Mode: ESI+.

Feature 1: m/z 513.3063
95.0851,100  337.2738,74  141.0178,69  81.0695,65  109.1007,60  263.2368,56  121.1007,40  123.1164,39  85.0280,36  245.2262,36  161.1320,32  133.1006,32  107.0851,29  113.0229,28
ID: [M+H-H2O]+ of C27H46O10; a weak lead is CCCCCCCCC=CCCCCCCCC(=O)OCC(O)COC(=O)CC(O)(CC(=O)O)C(=O)O or something close to it. Class: Fatty Acyls. Observed at 15.7 min.
Fragment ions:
  263.2368: C18H31O+
  245.2262: C18H29+
  161.1320: C12H17+
  141.0178: C6H5O4+
  133.1006: C10H13+
  123.1164: C9H15+
  121.1007: C9H13+
  113.0229: C5H5O3+
  109.1007: C8H13+
  107.0851: C8H11+
  95.0851: C7H11+
  85.0280: C4H5O2+
  81.0695: C6H9+

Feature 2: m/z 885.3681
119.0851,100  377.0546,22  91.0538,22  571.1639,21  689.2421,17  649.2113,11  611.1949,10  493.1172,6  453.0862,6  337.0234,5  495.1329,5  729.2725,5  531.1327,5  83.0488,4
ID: [M+H]+ of C53H58O8P2; best candidate, uncertain: CC(C)(c1ccccc1)c1ccc(OP2(=O)OCC3(CO2)COP(=O)(Oc2ccc(C(C)(C)c4ccccc4)cc2C(C)(C)c2ccccc2)OC3)c(C(C)(C)c2ccccc2)c1. Observed at 15.8 min.
Fragment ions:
  729.2725: C41H47O8P2+ (C12H12 lost)
  649.2113: C42H34O5P+
  453.0862: C27H18O5P+
  377.0546: C14H19O8P2+
  337.0234: C11H15O8P2+
  119.0851: C9H11+
  91.0538: C7H7+
  83.0488: C5H7O+
Chance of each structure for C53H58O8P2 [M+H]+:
  CC(C)(c1ccccc1)c1ccc(OP2(=O)OCC3(CO2)COP(=O)(Oc2ccc(C(C)(C)c4ccccc4)cc2C(C)(C)c2ccccc2)OC3)c(C(C)(C)c2ccccc2)c1 (58%)
  none of these (42%)

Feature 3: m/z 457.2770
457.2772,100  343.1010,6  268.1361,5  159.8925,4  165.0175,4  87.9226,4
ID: Composition C22H42NaO8+; not identified further. Another ion of the same compound would help confirm this. Observed at 15.9 min.

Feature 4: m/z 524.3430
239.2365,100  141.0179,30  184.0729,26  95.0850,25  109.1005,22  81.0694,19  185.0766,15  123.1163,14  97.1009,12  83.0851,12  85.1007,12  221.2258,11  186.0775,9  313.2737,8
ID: C25H50NO10+; most likely C25H46O10 as [M+NH4]+. No structure assigned. Class: Fatty Acyls. This scan alone may not settle the call. Observed at 16.3 min.
Fragment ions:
  239.2365: C16H31O+
  221.2258: C16H29+
  184.0729: C9H12O4+•
  141.0179: C6H5O4+
  123.1163: C9H15+
  109.1005: C8H13+
  97.1009: C7H13+
  95.0850: C7H11+
  85.1007: C6H13+
  83.0851: C6H11+
  81.0694: C6H9+
Chance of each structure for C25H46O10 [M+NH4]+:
  CCCCCCCCCCCCCCCC(=O)OCC(O)COC1OC(C(=O)O)C(O)C(O)C1O (in silico) (14%)
  CCCCCCCCCCCCCCCC(=O)OCC(CO)OC1OC(C(=O)O)C(O)C(O)C1O (in silico) (5%)
  none of these (81%)

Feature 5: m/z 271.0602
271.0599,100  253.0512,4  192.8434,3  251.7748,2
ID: Best ion formula, uncertain: C15H11O5+. Observed at 16.3 min.

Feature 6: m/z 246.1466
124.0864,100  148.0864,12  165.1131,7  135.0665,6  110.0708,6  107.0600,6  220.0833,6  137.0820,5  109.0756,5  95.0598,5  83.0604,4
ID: Small ions: 165.1131 C8H13N4+, 137.0820 C6H9N4+, 135.0665 C6H7N4+, 124.0864 C6H10N3+, 110.0708 C5H8N3+, 109.0756 C6H9N2+. Observed at 16.3 min.

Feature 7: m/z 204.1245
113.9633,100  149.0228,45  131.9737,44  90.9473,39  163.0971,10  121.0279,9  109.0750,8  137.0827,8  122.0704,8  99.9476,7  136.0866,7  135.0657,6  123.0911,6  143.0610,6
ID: Best ion formula, uncertain: C10H14N5+. The call may need more than this one scan. Some main peaks are unassigned, so the spectrum may be mixed. Observed at 16.5 min.

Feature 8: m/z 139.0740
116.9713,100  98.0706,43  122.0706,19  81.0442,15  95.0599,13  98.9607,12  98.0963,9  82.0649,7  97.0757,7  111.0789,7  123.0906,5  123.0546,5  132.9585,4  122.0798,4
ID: Small ions: 123.0546 C6H7N2O+, 122.0706 C6H8N3+, 98.0706 C4H8N3+, 97.0757 C5H9N2+, 95.0599 C5H7N2+, 82.0649 C5H8N+, 81.0442 C4H5N2+. Observed at 16.6 min.

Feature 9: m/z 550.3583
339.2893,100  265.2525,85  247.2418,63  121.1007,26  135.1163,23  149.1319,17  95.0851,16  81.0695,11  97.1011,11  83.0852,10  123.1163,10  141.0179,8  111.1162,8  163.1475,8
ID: C27H52NO10+; most likely C27H48O10 as [M+NH4]+. No structure assigned. Observed at 16.6 min.
Fragment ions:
  265.2525: C18H33O+
  247.2418: C18H31+
  163.1475: C12H19+
  149.1319: C11H17+
  141.0179: C6H5O4+
  135.1163: C10H15+
  123.1163: C9H15+
  121.1007: C9H13+
  111.1162: C8H15+
  97.1011: C7H13+
  95.0851: C7H11+
  83.0852: C6H11+
  81.0695: C6H9+
Chance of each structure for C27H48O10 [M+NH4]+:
  CCCCCCCCC=CCCCCCCCC(=O)OCC(O)COC1OC(C(=O)O)C(O)C(O)C1O (in silico) (6%)
  CCCCCCCCC=CCCCCCCCC(=O)OCC(CO)OC1OC(C(=O)O)C(O)C(O)C1O (in silico) (6%)
  none of these (88%)

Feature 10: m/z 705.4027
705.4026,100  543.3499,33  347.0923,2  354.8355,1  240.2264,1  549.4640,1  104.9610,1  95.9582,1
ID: Best ion formula, uncertain: C33H62NaO14+. Observed at 17.0 min.

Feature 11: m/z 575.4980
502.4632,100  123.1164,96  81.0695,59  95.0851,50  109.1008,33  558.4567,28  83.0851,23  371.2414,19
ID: Small ions: 123.1164 C9H15+, 109.1008 C8H13+, 95.0851 C7H11+, 83.0851 C6H11+, 81.0695 C6H9+. Observed at 17.2 min.

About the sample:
Sample origin: Sorghum bicolor
Mass spectrometer: Orbitrap Fusion
This injection: strain: accession PI29; material: root; method: HSS T3 reversed-phase LC, positive ESI, Orbitrap Fusion
Study: Sorghum Root Metabolomics
MassIVE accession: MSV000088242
